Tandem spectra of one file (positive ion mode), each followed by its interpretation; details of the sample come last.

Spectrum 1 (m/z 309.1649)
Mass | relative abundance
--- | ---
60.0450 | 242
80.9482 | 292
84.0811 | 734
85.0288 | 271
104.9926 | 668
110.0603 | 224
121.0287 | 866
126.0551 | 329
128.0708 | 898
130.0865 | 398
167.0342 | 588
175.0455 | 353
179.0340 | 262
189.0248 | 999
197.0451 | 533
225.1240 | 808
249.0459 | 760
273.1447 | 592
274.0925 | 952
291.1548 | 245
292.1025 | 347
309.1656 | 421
Ion formula probably C12H25N2O7+. This scan alone may not settle the call. Observed at 16 s.

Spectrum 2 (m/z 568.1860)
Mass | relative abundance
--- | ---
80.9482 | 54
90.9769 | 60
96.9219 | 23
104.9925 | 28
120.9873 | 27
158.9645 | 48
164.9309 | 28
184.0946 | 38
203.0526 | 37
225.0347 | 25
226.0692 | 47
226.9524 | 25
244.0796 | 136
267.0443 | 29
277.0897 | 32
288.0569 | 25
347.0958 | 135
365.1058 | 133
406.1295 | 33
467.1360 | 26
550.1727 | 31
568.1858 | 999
Ion C20H35NNaO16+, likely [M+Na]+ of C20H35NO16; structure open. Observed at 17 s.

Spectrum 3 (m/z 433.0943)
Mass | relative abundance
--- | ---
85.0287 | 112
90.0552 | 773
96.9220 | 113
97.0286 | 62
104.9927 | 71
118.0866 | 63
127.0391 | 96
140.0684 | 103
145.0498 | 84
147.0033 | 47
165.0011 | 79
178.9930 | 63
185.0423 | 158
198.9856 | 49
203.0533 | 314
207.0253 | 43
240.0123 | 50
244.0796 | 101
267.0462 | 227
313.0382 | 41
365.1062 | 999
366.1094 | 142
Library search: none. No formula scored well. Small ions: 118.0866 C5H12NO2+, 90.0552 C3H8NO2+, 85.0287 C4H5O2+. Observed at 17 s.

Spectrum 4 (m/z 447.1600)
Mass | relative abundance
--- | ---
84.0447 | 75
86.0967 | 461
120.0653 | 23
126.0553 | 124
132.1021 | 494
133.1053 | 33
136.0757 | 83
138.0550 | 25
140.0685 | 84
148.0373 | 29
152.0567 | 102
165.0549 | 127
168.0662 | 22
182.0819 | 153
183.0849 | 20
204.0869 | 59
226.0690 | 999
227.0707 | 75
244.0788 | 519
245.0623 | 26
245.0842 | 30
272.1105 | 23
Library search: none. Candidate ion formulas, none certain: C16H28N2NaO11+ 0.08. Small ions: 86.0967 C5H12N+, 84.0447 C4H6NO+. Possible markers: 86.0967 (leucine or isoleucine immonium). Observed at 22 s.

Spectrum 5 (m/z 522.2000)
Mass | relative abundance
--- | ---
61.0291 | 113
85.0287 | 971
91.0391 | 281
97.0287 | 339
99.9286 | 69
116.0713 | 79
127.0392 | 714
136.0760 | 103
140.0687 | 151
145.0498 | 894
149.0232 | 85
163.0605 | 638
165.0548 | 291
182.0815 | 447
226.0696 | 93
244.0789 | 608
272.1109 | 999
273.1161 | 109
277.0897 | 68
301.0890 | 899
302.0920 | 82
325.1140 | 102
Main product ions: 163.0605 C6H11O5+, 145.0498 C6H9O4+, 127.0392 C6H7O3+, 85.0287 C4H5O2+. Ion formula probably C18H36NO16+. Class: Organooxygen compounds. Observed at 22 s.

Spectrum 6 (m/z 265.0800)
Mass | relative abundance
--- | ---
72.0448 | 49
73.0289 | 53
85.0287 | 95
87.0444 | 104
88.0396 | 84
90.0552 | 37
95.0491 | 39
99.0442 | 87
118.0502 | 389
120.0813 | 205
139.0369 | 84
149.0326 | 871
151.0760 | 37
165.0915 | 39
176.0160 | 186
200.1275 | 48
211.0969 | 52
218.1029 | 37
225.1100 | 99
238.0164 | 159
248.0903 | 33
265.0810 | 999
[M+Na]+ of C10H14N2O5; a weak lead is Thymidine, Cc1cn(C2CC(O)C(CO)O2)c(=O)[nH]c1=O or something close to it. Observed at 33 s.
Chance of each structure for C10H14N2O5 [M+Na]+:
- Thymidine, Cc1cn(C2CC(O)C(CO)O2)c(=O)[nH]c1=O (0.33)
- Cc1cn(C2OCC(O)C2CO)c(=O)nc1O (0.04)
- other (0.63)

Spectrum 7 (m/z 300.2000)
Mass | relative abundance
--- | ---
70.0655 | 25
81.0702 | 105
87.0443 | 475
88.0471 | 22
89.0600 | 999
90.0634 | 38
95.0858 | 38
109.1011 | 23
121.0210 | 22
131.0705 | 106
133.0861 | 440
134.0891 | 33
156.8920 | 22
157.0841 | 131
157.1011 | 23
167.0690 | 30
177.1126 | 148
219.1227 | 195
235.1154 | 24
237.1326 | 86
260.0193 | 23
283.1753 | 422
Fragment formulas: 283.1753 C12H27O7+, 219.1227 C10H19O5+, 133.0861 C6H13O3+, 131.0705 C6H11O3+, 89.0600 C4H9O2+, 87.0443 C4H7O2+. [M+NH4]+ of C12H26O7, probably Hexaethylene glycol, OCCOCCOCCOCCOCCOCCO. Observed at 41 s.
Chance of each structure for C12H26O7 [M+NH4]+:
- Hexaethylene glycol, OCCOCCOCCOCCOCCOCCO (0.89)
- other (0.11)

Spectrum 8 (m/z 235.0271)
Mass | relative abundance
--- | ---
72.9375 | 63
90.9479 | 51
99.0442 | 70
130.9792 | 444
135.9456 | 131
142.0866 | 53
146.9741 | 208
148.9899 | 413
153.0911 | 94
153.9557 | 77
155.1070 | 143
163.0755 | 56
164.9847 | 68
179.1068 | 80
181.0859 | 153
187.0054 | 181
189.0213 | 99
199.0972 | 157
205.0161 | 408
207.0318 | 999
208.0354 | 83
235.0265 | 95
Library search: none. No formula scored well. Neutral losses: CO to 207.0318, CH2O to 205.0161. Observed at 43 s.

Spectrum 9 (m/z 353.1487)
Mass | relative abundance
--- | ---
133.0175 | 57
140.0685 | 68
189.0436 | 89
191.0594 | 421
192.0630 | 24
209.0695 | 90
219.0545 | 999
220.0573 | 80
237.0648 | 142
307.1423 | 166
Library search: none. Candidate ion formulas, none certain: C12H25N4O6S+ 0.16. Neutral losses: CH2O2 to 307.1423. Observed at 43 s.

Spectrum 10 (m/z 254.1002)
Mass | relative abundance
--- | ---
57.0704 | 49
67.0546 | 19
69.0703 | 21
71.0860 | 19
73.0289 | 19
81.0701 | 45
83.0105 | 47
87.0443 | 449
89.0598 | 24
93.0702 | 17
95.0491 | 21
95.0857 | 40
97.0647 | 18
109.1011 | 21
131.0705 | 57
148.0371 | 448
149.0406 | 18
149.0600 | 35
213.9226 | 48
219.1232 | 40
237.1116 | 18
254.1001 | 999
Ion formula probably C10H17NNaO5+. This spectrum alone may not be enough to confirm it. Observed at 46 s.
Chance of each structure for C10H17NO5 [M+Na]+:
- 2-[acetyl(2-acetyloxyethyl)amino]ethyl acetate, CC(=O)OCCN(CCOC(C)=O)C(C)=O (0.34)
- other (0.66)

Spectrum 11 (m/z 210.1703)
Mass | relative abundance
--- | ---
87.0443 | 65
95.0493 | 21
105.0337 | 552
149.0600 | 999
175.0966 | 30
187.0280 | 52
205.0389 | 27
Ion formula probably C9H24NO4+. This spectrum alone may not be enough to confirm it. Some main peaks are unassigned, so the spectrum may be mixed. Observed at 48 s.

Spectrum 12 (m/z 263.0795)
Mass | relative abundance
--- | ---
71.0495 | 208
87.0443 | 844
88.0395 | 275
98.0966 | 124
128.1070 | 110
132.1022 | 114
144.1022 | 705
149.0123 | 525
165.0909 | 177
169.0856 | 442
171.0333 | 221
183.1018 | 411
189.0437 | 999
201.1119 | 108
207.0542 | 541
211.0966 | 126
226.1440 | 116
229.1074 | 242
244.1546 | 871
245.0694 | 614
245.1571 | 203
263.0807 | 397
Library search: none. No formula scored well. Neutral losses: H2O to 245.0694. Small ions: 88.0395 C3H6NO2+, 87.0443 C4H7O2+, 71.0495 C4H7O+. Observed at 55 s.

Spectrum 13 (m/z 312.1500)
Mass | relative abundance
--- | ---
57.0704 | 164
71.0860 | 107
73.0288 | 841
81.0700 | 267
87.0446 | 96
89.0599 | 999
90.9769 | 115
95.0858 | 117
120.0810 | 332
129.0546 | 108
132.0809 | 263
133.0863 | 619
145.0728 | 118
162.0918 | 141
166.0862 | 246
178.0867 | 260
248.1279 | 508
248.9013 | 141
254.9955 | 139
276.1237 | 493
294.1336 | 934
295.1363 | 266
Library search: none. No formula scored well. Small ions: 120.0810 C8H10N+, 89.0599 C4H9O2+, 73.0288 C3H5O2+. Possible markers: 120.0810 (phenylalanine immonium), 89.0599 (polyethylene glycol unit). Observed at 56 s.

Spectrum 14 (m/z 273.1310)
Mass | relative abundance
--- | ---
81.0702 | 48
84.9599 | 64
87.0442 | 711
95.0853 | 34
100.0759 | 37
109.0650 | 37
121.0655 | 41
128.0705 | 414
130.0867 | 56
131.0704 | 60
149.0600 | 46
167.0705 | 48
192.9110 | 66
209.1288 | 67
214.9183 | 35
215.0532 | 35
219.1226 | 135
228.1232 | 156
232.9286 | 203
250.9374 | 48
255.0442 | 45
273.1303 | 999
The ion is C11H22NaO6+. This scan alone may not settle the call. Observed at 57 s.

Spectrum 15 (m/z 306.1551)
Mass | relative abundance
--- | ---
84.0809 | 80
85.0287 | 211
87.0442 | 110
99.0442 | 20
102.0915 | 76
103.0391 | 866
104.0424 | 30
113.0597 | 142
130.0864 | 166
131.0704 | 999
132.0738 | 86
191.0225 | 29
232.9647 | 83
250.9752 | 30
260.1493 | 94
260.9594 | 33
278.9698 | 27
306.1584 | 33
Peaks explained: 131.0704 C6H11O3+, 130.0864 C6H12NO2+, 103.0391 C4H7O3+, 85.0287 C4H5O2+. Ion formula probably C13H24NO7+. Observed at 75 s.

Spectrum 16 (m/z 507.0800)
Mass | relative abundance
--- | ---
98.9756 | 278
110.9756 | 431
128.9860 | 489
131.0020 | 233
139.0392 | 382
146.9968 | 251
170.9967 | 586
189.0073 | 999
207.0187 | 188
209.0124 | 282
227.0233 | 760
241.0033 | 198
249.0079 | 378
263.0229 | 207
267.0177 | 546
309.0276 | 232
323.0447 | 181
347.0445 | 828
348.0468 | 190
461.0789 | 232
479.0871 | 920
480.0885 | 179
Likely metal adduct ion. Observed at 91 s.

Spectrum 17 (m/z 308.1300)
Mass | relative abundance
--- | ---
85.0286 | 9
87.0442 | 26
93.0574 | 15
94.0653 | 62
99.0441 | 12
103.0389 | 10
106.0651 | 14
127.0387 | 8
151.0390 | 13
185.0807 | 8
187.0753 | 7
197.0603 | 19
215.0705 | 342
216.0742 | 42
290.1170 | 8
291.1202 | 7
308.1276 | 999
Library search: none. Candidate ion formulas, none certain: C19H18NO3+ 0.69; C16H22NO3S+ 0.09. If right, neutral C19H17NO3, [M+H]+. Under C19H18NO3+: assigned ions: 215.0705 C13H11O3+, 94.0653 C6H8N+, 87.0442 C4H7O2+. Observed at 101 s.

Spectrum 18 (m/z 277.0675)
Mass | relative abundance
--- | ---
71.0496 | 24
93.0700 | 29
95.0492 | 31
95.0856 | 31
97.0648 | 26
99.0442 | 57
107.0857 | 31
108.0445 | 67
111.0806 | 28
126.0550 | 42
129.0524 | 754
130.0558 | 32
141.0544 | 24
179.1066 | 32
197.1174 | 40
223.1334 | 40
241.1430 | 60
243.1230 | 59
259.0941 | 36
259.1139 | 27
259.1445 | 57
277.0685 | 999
Tentatively 2-[2-(2-hydroxyethoxy)ethoxycarbonyl]benzoic acid, O=C(O)c1ccccc1C(=O)OCCOCCO (C12H14O6, [M+Na]+). Class: Benzene and substituted derivatives. This scan alone may not settle the call. Observed at 122 s.
Chance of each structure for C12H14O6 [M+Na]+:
- 2-[2-(2-hydroxyethoxy)ethoxycarbonyl]benzoic acid, O=C(O)c1ccccc1C(=O)OCCOCCO (0.50)
- other (0.50)

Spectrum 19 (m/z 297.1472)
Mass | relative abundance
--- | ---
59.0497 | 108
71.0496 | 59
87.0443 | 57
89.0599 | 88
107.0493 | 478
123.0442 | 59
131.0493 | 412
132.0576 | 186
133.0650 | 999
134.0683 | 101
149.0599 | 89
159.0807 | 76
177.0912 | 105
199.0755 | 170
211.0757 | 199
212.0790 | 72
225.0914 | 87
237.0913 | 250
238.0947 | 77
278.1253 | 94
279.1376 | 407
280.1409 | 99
Ion formula probably C19H21O3+. This scan alone may not settle the call. Observed at 129 s.
Chance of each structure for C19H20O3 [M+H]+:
- acerogenin C, O=C1CCCCc2ccc(O)c(c2)Oc2ccc(cc2)CC1 (0.07)
- Acerogenin L, O=C1CCCCc2ccc(cc2)Oc2cc(ccc2O)CC1 (0.05)
- other (0.88)

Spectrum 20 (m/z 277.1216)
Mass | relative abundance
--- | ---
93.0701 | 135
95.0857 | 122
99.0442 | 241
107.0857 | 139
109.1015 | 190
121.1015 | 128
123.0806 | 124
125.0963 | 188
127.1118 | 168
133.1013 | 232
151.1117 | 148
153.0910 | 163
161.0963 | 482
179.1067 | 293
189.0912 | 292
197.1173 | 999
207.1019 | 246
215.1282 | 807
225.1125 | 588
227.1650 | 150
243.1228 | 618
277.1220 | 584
The ion is C19H17O2+. Another ion of the same compound would help confirm this. Observed at 132 s.

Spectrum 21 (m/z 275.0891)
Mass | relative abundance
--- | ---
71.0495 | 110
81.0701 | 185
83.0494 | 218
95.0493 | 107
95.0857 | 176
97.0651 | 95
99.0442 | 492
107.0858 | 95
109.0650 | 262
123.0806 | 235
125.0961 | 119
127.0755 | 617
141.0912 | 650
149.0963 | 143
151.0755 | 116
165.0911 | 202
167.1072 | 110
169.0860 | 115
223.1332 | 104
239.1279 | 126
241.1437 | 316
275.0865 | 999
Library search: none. No formula scored well. Small ions: 95.0857 C7H11+, 81.0701 C6H9+, 71.0495 C4H7O+. Observed at 135 s.

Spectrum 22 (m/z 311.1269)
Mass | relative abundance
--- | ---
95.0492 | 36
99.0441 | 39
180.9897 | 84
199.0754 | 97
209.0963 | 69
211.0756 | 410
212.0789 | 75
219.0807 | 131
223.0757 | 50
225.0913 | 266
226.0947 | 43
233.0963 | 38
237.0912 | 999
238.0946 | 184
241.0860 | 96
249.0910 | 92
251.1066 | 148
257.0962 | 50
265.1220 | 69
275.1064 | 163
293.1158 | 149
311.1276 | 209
Main product ions: 237.0912 C16H13O2+, 225.0913 C15H13O2+, 211.0756 C14H11O2+. Ion C19H19O4+, likely [M+H]+ of C19H18O4; structure open. Observed at 136 s.
Chance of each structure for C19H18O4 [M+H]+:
- O=C1CCc2ccc(O)c(c2)-c2cc(ccc2O)CCC2OC12 (0.18)
- O=C1C=CCCc2ccc(O)c(c2)-c2cc(ccc2O)CC1O (0.07)
- O=C1Cc2ccc(O)c(c2)-c2cc(ccc2O)CCCC2OC12 (0.05)
- O=C1C=CC(O)Cc2ccc(O)c(c2)-c2cc(ccc2O)CC1 (0.03)
- other (0.67)

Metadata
Source: Homo sapiens
Mass spectrometer: Q Exactive
Time: day 1
Method: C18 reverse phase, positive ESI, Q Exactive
Material: feces
Extract: ethanol-water (9:1)
Keywords: SEED, untargeted metabolomics, fecal
